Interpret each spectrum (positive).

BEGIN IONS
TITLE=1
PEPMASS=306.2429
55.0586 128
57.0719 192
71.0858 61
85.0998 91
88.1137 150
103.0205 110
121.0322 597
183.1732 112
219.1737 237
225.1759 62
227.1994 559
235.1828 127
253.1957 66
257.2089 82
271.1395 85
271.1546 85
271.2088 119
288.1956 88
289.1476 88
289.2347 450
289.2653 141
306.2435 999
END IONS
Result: Tentative composition C19H32NO2+. Eluted at 87 s.

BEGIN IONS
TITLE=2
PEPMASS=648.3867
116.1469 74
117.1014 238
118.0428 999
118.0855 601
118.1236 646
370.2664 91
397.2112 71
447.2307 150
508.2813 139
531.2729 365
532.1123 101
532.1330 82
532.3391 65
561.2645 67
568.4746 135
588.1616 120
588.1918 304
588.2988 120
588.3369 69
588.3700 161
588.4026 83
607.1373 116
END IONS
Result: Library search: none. Formula: undetermined. Small ions: 118.0855 C5H12NO2+, 117.1014 C5H13N2O+. Eluted at 131 s.

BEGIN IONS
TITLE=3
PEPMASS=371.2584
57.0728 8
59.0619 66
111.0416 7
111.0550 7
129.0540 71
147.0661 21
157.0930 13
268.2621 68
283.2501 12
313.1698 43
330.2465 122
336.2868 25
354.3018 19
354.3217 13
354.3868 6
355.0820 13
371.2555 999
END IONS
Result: Tentative composition C24H35O3+. The call may need more than this one scan. Eluted at 137 s.

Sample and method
Organism: Mus musculus
Time: 16 weeks of age
Treatment: high-fat diet plus streptozotocin
Strain: C57BL/6
Material: sciatic nerve
Title: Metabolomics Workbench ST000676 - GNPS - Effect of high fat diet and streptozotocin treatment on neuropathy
